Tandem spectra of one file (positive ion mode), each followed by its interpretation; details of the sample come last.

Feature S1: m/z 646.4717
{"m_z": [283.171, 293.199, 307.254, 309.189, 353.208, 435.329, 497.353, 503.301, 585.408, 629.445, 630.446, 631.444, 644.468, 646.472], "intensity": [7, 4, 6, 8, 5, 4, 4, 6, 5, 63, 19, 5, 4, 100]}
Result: Mass differences fit NH3 to 629.445. Retention 21.5 min.

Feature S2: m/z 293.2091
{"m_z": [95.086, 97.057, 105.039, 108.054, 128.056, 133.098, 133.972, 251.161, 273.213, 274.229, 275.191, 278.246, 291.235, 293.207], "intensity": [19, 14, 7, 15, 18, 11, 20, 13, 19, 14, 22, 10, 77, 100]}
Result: Mass differences fit C3H6 to 251.161. Fragments with one fitting formula: 95.086 C7H11+. Retention 21.4 min.

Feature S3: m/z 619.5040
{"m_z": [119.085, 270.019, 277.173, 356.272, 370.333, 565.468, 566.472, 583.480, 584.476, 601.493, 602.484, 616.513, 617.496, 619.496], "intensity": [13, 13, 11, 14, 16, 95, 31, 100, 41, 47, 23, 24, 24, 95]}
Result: Mass differences fit H2O to 601.493, 2 H2O to 583.480, 3 H2O to 565.468. Retention 20.9 min.

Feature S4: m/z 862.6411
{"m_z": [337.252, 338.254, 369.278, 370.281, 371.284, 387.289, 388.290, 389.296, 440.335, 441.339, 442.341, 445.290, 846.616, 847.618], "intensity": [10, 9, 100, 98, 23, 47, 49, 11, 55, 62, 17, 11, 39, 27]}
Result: Best ion formula, uncertain: C50H88NO10+. Another ion of the same compound would help confirm this. (p = 0.86). Retention 20.4 min.
Peak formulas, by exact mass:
- m/z 337.252 C24H33O+
- m/z 338.254 C16H36NO6+
- m/z 369.278 C25H37O2+
- m/z 387.289 C25H39O3+
- m/z 440.335 C25H46NO5+

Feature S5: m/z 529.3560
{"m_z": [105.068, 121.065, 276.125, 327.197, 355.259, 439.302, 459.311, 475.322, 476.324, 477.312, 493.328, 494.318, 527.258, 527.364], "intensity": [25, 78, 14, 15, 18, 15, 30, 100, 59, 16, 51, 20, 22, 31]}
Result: Mass differences fit H2O + NH3 to 494.318, 2 H2O to 493.328, 3 H2O to 475.322. Retention 21.1 min.

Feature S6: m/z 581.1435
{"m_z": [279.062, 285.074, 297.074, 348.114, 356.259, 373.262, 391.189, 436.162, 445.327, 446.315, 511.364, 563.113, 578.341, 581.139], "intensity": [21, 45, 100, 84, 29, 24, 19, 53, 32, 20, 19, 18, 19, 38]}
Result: Candidate ion formulas, none certain: C27H36BrCl2N4O+ 0.10. Retention 21.0 min.

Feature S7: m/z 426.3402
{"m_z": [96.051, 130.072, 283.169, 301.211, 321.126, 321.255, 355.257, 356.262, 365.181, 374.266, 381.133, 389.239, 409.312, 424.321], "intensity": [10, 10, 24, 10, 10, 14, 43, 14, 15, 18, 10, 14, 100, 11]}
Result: Candidate ion formulas, none certain: C28H44NO2+ 0.28. Mass differences fit NH3 to 409.312. Retention 21.7 min.

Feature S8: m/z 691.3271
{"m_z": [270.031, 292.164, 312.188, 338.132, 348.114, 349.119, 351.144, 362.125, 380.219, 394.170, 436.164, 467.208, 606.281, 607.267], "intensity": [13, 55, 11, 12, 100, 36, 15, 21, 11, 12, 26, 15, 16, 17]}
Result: Not annotated. Retention 20.5 min.

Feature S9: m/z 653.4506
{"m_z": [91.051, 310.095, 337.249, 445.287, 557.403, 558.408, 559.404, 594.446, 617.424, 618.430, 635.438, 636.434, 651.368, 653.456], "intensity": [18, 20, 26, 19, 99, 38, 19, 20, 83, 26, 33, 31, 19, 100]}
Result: Candidate ion formulas, none certain: C34H61N4O8+ 0.14. Mass differences fit H2O to 635.438, 2 H2O to 617.424. Retention 20.6 min.

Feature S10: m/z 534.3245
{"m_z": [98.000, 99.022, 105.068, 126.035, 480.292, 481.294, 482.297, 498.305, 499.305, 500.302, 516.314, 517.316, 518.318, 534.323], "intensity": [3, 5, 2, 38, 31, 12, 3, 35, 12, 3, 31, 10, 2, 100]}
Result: Best ion formula, uncertain: C30H48NO5S+. (p = 0.58). Retention 20.5 min.
Peak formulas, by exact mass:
- m/z 105.068 C8H9+
- m/z 480.292 C30H42NO2S+ loss of 3 H2O
- m/z 498.305 C30H44NO3S+ loss of 2 H2O
- m/z 516.314 C30H46NO4S+ loss of H2O
- m/z 534.323 precursor
Chance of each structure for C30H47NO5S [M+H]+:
- Cc1ncsc1CCOC(=O)CCC(C)C1CCC2C3C(O)CC4CC(O)CCC4(C)C3CC(O)C12C (in silico), p=0.15
- something else, p=0.85

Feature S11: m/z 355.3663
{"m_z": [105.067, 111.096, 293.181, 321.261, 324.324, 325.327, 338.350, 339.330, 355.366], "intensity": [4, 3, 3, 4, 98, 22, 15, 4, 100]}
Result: Likely formula C22H46N2O ([M+H]+, ion C22H47N2O+). A better scan would help confirm this. (p = 0.76). Retention 21.8 min.
Peak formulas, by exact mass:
- m/z 324.324 C21H42NO+ loss of CH5N
- m/z 355.366 precursor

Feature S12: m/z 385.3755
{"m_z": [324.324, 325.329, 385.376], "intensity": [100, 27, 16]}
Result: Best ion formula, uncertain: C23H49N2O2+. (p = 0.71). Retention 21.8 min.
Peak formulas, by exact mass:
- m/z 324.324 C21H42NO+ loss of C2H7NO
- m/z 385.376 precursor

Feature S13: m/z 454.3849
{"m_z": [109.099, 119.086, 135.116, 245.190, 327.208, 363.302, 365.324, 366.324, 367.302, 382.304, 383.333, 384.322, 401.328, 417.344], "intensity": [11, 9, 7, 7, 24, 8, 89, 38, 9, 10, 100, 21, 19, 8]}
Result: Candidate ion formulas, none certain: C27H52NO4+ 0.14. Retention 21.2 min.

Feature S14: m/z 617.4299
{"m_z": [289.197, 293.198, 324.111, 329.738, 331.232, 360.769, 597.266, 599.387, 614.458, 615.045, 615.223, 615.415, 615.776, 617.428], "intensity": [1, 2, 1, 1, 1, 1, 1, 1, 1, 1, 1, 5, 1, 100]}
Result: Likely formula C37H58N2O4 ([M+Na]+, ion C37H58N2NaO4+). Class: Steroids and steroid derivatives. Another ion of the same compound would help confirm this. (p = 0.84). Retention 20.6 min.
Peak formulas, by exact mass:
- m/z 331.232 C18H32N2NaO2+
- m/z 617.428 precursor

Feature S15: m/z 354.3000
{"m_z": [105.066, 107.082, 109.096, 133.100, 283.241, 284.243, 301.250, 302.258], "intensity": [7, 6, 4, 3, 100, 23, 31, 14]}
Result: Best ion formula, uncertain: C21H40NO3+. (p = 0.61). Retention 20.6 min.
Peak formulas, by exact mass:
- m/z 283.241 C21H31+ loss of H9NO3
- m/z 301.250 C21H33O+ loss of 2 H2O + NH3
Chance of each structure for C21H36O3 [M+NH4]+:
- CC(O)C1CCC2C3CCC4CC(O)CCC4(C)C3C(O)CC12C, p=0.20
- CCC1CCC2C3C(O)CC4CC(O)CCC4(C)C3CC(O)C12C, p=0.07
- CC(O)C1CCC2C3CC(O)C4CC(O)CCC4(C)C3CCC12C, p=0.04
- something else, p=0.69

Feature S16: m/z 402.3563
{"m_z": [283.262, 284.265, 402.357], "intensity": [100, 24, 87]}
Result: Tentatively 2-hexadecanoyloxyethyl-bis(2-hydroxyethyl)-methylazanium, CCCCCCCCCCCCCCCC(=O)OCC[N+](C)(CCO)CCO or a related isomer (C23H48NO4, [M]+). A better scan would help confirm this. (p = 0.64). Retention 20.6 min.
Peak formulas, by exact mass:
- m/z 283.262 C18H35O2+
- m/z 402.357 precursor
Chance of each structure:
- 2-hexadecanoyloxyethyl-bis(2-hydroxyethyl)-methylazanium, CCCCCCCCCCCCCCCC(=O)OCC[N+](C)(CCO)CCO as [M]+, p=0.64
- 2-[2-[2-(methylamino)ethoxy]ethoxy]ethyl hexadecanoate, CCCCCCCCCCCCCCCC(=O)OCCOCCOCCNC as [M+H]+, p=0.03
- something else, p=0.33

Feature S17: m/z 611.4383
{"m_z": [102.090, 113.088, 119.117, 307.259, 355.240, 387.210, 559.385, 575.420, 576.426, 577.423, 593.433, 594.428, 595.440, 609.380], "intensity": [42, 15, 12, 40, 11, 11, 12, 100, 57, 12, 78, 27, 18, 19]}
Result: Fragments with one fitting formula: 119.117 C5H15N2O+. Retention 21.4 min.

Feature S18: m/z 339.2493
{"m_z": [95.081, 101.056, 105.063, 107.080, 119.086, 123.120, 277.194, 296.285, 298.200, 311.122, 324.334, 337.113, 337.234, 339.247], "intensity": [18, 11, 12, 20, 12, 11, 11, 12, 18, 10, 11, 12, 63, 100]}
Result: Fragments with one fitting formula: 107.080 C3H11N2O2+, 105.063 C3H9N2O2+. Retention 21.3 min.

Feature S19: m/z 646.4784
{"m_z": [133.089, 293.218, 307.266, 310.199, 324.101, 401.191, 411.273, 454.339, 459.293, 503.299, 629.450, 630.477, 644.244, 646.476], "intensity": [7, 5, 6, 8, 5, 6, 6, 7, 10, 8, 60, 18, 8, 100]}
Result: Candidate ion formulas, none certain: C37H64N3O6+ 0.25. Mass differences fit NH3 to 629.450. Retention 21.5 min.

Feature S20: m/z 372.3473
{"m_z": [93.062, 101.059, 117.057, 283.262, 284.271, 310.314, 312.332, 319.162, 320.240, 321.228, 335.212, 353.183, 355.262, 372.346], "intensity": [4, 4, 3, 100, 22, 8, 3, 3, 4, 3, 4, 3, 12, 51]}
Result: Best ion formula, uncertain: C22H46NO3+. (p = 0.61). Retention 21.1 min.
Peak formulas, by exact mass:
- m/z 283.262 C18H35O2+ loss of C4H11NO
- m/z 372.346 precursor

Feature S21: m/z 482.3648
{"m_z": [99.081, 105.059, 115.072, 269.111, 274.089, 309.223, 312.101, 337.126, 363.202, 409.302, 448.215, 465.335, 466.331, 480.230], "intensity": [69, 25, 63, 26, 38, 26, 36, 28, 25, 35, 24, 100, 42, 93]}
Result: Mass differences fit NH3 to 465.335. Retention 21.1 min.

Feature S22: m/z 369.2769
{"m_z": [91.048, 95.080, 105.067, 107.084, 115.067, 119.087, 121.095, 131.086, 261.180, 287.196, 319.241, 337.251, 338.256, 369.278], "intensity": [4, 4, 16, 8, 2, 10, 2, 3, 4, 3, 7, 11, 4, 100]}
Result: Candidate ion formulas, none certain: C23H38NaO2+ 0.15. Mass differences fit CH4O to 337.251. Fragments with one fitting formula: 121.095 C4H13N2O2+. Retention 20.4 min.

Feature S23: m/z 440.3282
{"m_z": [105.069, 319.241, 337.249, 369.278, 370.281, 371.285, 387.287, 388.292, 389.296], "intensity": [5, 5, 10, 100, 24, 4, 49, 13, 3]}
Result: Candidate ion formulas, none certain: C27H42N3O2+ 0.21. Retention 20.3 min.

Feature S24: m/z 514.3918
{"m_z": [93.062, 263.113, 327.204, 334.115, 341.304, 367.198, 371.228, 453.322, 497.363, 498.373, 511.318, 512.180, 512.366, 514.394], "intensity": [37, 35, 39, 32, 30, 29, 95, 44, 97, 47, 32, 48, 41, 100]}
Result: Mass differences fit NH3 to 497.363. Retention 21.6 min.

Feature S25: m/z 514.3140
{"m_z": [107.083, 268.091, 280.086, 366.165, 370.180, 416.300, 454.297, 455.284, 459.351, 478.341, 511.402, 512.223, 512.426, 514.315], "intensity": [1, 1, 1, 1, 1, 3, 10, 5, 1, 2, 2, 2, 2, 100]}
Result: The ion is C28H45NNaO6+. Another ion of the same compound would help confirm this. Retention 20.8 min.

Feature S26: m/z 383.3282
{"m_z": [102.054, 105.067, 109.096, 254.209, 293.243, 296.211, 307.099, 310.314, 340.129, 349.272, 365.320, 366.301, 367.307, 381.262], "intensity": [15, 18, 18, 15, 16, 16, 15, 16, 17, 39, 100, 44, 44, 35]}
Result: Mass differences fit NH3 to 366.301. Fragments with one fitting formula: 102.054 C4H8NO2+. Retention 21.2 min.

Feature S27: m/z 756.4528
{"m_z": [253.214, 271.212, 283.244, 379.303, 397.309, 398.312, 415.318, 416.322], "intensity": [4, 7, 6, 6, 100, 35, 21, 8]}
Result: Tentatively Melongoside F, CC1CCC2(OC1)OC1CC3C4CC=C5CC(OC6OC(CO)C(O)C(O)C6OC6OC(CO)C(O)C(O)C6O)CCC5(C)C4CCC3(C)C1C2C or a related isomer (C39H62O13, [M+NH4]+). Class: Steroids and steroid derivatives. (p = 0.51). Retention 20.9 min.
Peak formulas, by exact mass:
- m/z 379.303 C20H43O6+
- m/z 397.309 C27H41O2+
- m/z 415.318 C27H43O3+
Chance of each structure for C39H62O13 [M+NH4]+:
- Melongoside F, CC1CCC2(OC1)OC1CC3C4CC=C5CC(OC6OC(CO)C(O)C(O)C6OC6OC(CO)C(O)C(O)C6O)CCC5(C)C4CCC3(C)C1C2C, p=0.28
- Funkioside C, CC1CCC2(OC1)OC1CC3C4CC=C5CC(OC6OC(CO)C(OC7OC(CO)C(O)C(O)C7O)C(O)C6O)CCC5(C)C4CCC3(C)C1C2C, p=0.25
- CC1CCC2(OC1)OC1CC3C4CC=C5CC(OC6OC(CO)C(O)C(OC7OC(CO)C(O)C(O)C7O)C6O)CCC5(C)C4CCC3(C)C1C2C, p=0.18
- something else, p=0.29

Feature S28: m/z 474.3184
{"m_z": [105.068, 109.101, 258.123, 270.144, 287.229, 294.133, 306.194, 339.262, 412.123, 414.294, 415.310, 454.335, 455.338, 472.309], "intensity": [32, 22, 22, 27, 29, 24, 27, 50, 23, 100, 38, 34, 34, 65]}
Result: Best ion formula, uncertain: C28H44NO5+. Another ion of the same compound would help confirm this. Much of the strong signal is not assigned to this ion. Retention 20.8 min.

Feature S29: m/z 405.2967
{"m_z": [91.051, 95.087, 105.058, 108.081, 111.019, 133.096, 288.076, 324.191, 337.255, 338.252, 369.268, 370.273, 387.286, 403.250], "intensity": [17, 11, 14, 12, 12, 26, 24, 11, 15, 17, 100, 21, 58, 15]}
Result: Best ion formula, uncertain: C25H41O4+. A better scan would help confirm this. Much of the strong signal is not assigned to this ion. Retention 20.3 min.

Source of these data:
Organism: Bacillus subtilis
Instrument: micrOTOF-Q II
Preparation in this study: Cultures in A1 liquid medium extracted with ethyl acetate; reverse phase C18 LC-MS on micrOTOF-Q II, electrospray positive mode.
Method: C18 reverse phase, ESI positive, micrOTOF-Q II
Medium: A1 liquid medium
Extract: ethyl acetate
Insecticidal activity class: A
Material: bacterial culture extract
Data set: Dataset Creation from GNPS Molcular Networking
